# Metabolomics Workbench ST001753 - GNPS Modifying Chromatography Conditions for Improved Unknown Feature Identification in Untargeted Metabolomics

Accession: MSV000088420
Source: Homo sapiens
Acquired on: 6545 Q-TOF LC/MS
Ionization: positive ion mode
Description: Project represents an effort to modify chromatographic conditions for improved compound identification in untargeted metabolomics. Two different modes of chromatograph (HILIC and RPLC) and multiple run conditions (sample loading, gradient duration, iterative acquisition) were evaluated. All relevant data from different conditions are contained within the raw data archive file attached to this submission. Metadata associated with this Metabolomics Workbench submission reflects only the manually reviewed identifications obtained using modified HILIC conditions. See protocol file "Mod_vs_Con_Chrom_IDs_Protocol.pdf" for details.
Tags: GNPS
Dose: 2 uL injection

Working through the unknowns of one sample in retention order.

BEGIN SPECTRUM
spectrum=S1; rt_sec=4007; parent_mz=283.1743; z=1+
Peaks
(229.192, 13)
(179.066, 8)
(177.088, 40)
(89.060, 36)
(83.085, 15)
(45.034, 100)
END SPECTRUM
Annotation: Ion formula probably C12H27O7+. This spectrum alone may not be enough to confirm it.

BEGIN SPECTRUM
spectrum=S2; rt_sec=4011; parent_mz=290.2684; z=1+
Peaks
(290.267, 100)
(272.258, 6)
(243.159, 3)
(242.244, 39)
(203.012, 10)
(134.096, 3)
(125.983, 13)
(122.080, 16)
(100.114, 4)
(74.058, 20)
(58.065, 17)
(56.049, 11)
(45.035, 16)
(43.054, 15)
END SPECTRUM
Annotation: Composition C16H36NO3+; not identified further. This scan alone may not settle the call.

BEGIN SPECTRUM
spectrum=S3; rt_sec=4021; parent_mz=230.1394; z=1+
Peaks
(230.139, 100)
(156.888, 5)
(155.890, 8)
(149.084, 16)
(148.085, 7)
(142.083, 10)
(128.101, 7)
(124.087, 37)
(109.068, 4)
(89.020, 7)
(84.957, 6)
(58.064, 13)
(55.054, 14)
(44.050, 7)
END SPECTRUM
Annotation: Composition C12H16N5+; not identified further. This scan alone may not settle the call.

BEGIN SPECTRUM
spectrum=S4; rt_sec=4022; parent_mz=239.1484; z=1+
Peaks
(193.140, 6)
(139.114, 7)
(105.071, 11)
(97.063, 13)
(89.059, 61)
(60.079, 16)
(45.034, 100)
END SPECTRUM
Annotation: Likely pentaethylene glycol, OCCOCCOCCOCCOCCO (C10H22O6, [M+H]+). This scan alone may not settle the call. Estimated probability 0.76.
Peaks:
45.034 C2H5O+
89.059 C4H9O2+ (*CCOCCO)
Chance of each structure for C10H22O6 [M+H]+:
0.76 pentaethylene glycol, OCCOCCOCCOCCOCCO
0.24 something else

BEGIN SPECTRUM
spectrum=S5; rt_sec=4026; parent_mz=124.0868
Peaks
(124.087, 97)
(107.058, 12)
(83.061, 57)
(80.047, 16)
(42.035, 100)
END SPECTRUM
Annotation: Composition C6H10N3+; not identified further. This scan alone may not settle the call.

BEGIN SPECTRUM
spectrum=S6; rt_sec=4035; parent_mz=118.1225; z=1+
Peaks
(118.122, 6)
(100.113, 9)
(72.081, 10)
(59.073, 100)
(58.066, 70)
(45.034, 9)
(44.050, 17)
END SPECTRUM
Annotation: Likely N,N-Diethylethanolamine, CCN(CC)CCO (C6H15NO, [M+H]+). Class: Organonitrogen compounds. Estimated probability 0.80.
Peaks:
44.050 C2H6N+ loss of C4H10O
45.034 C2H5O+ loss of C4H11N
58.066 C3H8N+ loss of C3H8O
72.081 C4H10N+ loss of C2H6O
118.122 C6H16NO+ precursor
Chance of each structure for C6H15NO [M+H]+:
0.80 N,N-Diethylethanolamine, CCN(CC)CCO
0.20 something else

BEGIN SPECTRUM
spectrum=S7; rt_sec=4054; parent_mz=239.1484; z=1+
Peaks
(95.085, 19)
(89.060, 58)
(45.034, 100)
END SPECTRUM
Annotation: Likely pentaethylene glycol, OCCOCCOCCOCCOCCO or a close isomer (C10H22O6, [M+H]+). Estimated probability 0.79.
Peaks:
45.034 C2H5O+
89.060 C4H9O2+
95.085 C7H11+
Chance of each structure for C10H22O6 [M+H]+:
0.33 pentaethylene glycol, OCCOCCOCCOCCOCCO
0.67 something else

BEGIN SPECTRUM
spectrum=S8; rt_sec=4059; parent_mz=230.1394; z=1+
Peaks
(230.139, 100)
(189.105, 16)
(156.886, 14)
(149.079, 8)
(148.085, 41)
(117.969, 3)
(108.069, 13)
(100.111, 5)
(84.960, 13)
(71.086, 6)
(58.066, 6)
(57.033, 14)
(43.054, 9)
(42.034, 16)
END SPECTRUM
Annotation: Ion formula probably C12H16N5+. This scan alone may not settle the call.

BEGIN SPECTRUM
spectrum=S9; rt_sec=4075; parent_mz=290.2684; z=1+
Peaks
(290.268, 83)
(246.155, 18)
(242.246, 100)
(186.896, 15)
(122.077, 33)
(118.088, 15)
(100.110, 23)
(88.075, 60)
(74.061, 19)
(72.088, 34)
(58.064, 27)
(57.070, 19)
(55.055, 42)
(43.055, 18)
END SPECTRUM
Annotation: Ion formula probably C16H36NO3+.

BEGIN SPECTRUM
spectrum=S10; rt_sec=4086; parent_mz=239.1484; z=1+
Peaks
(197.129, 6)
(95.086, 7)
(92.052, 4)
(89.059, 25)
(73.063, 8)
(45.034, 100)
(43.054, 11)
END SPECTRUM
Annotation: Tentatively pentaethylene glycol, OCCOCCOCCOCCOCCO (C10H22O6, [M+H]+). Class: Organooxygen compounds. This scan alone may not settle the call. Estimated probability 0.61.
Peaks:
43.054 C3H7+
45.034 C2H5O+
89.059 C4H9O2+
95.086 C7H11+
Chance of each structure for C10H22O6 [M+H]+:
0.61 pentaethylene glycol, OCCOCCOCCOCCOCCO
0.39 something else

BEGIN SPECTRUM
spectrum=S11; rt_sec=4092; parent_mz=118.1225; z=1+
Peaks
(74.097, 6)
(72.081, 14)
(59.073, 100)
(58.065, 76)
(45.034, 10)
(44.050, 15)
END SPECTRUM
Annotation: Likely N,N-Diethylethanolamine, CCN(CC)CCO (C6H15NO, [M+H]+). Estimated probability 0.80.
Peaks:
44.050 C2H6N+ loss of C4H10O
45.034 C2H5O+ loss of C4H11N
58.065 C3H8N+ loss of C3H8O
72.081 C4H10N+ loss of C2H6O
74.097 C4H12N+ loss of C2H4O
Chance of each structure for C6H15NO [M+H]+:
0.80 N,N-Diethylethanolamine, CCN(CC)CCO
0.20 something else

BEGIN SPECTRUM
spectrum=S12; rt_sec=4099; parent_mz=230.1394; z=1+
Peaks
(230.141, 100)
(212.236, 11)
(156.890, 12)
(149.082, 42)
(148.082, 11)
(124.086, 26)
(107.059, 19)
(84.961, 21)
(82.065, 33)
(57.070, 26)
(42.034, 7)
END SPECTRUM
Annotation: Ion formula probably C12H16N5+. Estimated probability 0.78.
Peaks:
42.034 C2H4N+
57.070 C4H9+
82.065 C5H8N+
124.086 C6H10N3+
149.082 C7H9N4+ loss of C5H7N
230.141 C12H16N5+ precursor

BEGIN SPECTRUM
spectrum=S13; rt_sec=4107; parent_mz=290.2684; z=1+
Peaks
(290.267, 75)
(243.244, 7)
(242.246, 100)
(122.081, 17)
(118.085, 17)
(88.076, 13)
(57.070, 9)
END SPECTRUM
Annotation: Ion C16H36NO3+, likely [M+H]+ of C16H35NO3; structure open. Estimated probability 0.79.
Peaks:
57.070 C4H9+
88.076 C4H10NO+
118.085 C5H12NO2+
122.081 C4H12NO3+
242.246 C15H32NO+ loss of CH4O2
290.267 C16H36NO3+ precursor
Chance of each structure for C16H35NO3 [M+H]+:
0.46 N,N-bis(2-hydroxyethyl)dodecan-1-amine oxide, CCCCCCCCCCCC[N+]([O-])(CCO)CCO
0.54 something else

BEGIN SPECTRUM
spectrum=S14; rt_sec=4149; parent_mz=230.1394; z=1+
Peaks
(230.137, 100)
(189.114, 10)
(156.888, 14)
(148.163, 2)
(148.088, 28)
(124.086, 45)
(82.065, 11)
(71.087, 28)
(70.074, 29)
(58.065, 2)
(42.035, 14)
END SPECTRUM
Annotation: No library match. Formula: undetermined. Small ions: 124.086 C6H10N3+, 82.065 C5H8N+, 42.035 C2H4N+.

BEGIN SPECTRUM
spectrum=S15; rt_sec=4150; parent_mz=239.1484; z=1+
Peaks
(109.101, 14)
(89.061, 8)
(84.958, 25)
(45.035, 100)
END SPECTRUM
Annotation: Composition C10H23O6+; not identified further. This scan alone may not settle the call.

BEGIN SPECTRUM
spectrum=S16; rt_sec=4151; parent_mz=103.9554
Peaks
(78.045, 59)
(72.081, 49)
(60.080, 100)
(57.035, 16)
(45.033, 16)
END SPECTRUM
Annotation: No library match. Formula: undetermined.

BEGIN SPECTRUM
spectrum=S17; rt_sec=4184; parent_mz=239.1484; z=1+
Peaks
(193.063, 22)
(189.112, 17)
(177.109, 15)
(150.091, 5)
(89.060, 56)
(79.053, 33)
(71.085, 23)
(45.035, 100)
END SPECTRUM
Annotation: Composition C10H23O6+; not identified further. This scan alone may not settle the call.

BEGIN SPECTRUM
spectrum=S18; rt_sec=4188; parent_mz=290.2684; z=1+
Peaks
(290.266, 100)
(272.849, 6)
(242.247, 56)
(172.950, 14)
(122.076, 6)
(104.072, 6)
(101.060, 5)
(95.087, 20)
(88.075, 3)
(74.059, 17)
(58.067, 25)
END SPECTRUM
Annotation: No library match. Formula: undetermined. Small ions: 88.075 C4H10NO+, 74.059 C3H8NO+.

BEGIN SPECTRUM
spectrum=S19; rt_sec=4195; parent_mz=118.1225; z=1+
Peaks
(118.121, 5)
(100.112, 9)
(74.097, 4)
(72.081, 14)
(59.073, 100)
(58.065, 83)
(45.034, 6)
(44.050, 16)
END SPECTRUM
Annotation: Likely N,N-Diethylethanolamine, CCN(CC)CCO (C6H15NO, [M+H]+). Estimated probability 0.80.
Peaks:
44.050 C2H6N+ loss of C4H10O
45.034 C2H5O+ loss of C4H11N
58.065 C3H8N+ loss of C3H8O
72.081 C4H10N+ loss of C2H6O
74.097 C4H12N+ loss of C2H4O
100.112 C6H14N+ loss of H2O
118.121 C6H16NO+ precursor
Chance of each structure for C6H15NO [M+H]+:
0.80 N,N-Diethylethanolamine, CCN(CC)CCO
0.20 something else

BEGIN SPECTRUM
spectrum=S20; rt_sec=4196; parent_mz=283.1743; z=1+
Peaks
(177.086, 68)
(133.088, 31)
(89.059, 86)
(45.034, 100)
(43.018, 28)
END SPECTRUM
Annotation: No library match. Formula: undetermined. Small ions: 89.059 C4H9O2+, 43.018 C2H3O+.

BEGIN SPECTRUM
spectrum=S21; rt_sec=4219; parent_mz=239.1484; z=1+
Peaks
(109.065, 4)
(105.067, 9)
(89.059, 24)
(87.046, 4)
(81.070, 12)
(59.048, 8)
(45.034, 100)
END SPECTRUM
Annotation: Likely pentaethylene glycol, OCCOCCOCCOCCOCCO or a close isomer (C10H22O6, [M+H]+). Estimated probability 0.84.
Peaks:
45.034 C2H5O+
81.070 C6H9+
89.059 C4H9O2+
109.065 C7H9O+
Chance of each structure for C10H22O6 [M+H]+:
0.40 pentaethylene glycol, OCCOCCOCCOCCOCCO
0.60 something else

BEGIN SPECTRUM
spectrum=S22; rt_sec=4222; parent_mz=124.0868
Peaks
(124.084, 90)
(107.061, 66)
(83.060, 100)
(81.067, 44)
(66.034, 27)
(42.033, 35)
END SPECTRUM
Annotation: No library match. Formula: undetermined. Precursor loses NH3 to 107.061. Small ions: 83.060 C4H7N2+, 66.034 C4H4N+, 42.033 C2H4N+.

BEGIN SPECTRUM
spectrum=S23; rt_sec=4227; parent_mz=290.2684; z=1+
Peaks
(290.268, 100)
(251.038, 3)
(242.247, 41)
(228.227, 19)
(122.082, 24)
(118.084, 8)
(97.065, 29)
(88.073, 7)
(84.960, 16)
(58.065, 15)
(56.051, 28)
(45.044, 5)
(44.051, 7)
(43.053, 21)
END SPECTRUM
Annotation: Ion formula probably C16H36NO3+. Estimated probability 0.70.
Peaks:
43.053 C3H7+
58.065 C3H8N+
97.065 C6H9O+
122.082 C4H12NO3+
242.247 C15H32NO+ loss of CH4O2
290.268 C16H36NO3+ precursor
Chance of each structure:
0.30 16-hydroxypalmitic acid, O=C(O)CCCCCCCCCCCCCCCO as [M+NH4]+
0.04 N,N-bis(2-hydroxyethyl)dodecan-1-amine oxide, CCCCCCCCCCCC[N+]([O-])(CCO)CCO as [M+H]+
0.66 something else

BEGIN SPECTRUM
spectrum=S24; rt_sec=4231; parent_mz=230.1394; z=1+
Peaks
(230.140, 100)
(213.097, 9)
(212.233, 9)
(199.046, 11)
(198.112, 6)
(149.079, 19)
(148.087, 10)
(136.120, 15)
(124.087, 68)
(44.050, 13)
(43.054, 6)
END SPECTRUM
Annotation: Composition C12H16N5+; not identified further. This scan alone may not settle the call. Estimated probability 0.92.
Peaks:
43.054 C3H7+
44.050 C2H6N+
124.087 C6H10N3+
148.087 C8H10N3+ loss of C4H6N2
230.140 C12H16N5+ precursor

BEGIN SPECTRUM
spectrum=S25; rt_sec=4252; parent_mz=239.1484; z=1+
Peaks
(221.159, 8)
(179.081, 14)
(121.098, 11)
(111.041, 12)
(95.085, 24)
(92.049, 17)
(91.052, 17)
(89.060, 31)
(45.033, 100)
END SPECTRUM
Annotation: Likely pentaethylene glycol, OCCOCCOCCOCCOCCO (C10H22O6, [M+H]+). This scan alone may not settle the call. Estimated probability 0.76.
Peaks:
45.033 C2H5O+
89.060 C4H9O2+ (*CCOCCO)
95.085 C7H11+
Chance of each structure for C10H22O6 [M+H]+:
0.76 pentaethylene glycol, OCCOCCOCCOCCOCCO
0.24 something else

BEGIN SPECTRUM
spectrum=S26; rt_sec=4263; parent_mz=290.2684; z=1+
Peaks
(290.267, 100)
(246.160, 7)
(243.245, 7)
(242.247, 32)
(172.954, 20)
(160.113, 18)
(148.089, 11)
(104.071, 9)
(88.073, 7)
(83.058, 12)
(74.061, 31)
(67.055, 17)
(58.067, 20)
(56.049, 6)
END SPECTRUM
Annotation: Ion formula probably C16H36NO3+.

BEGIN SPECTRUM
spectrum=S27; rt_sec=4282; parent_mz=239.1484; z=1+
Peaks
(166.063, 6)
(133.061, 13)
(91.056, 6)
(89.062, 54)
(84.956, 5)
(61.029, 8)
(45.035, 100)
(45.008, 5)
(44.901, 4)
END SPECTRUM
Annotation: Composition C10H23O6+; not identified further. This scan alone may not settle the call.

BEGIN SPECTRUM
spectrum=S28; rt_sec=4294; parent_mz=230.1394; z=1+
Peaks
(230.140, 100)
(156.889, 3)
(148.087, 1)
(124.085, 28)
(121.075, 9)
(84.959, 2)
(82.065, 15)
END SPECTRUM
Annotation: Composition C12H16N5+; not identified further. This scan alone may not settle the call.

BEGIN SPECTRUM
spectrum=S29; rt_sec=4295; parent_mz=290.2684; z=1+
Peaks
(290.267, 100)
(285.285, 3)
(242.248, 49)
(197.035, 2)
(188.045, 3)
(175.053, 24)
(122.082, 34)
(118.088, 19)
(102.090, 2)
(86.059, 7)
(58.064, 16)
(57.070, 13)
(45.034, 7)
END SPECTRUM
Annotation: Ion formula probably C16H36NO3+. Estimated probability 0.70.
Peaks:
45.034 C2H5O+
57.070 C4H9+
58.064 C3H8N+
86.059 C4H8NO+
242.248 C15H32NO+ loss of CH4O2
290.267 C16H36NO3+ precursor
Chance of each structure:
0.30 16-hydroxypalmitic acid, O=C(O)CCCCCCCCCCCCCCCO as [M+NH4]+
0.07 hydroxyhexadecanoate, CCCCCCCCCCCCCCC(O)C(=O)O as [M+NH4]+
0.05 N,N-bis(2-hydroxyethyl)dodecan-1-amine oxide, CCCCCCCCCCCC[N+]([O-])(CCO)CCO as [M+H]+
0.58 something else
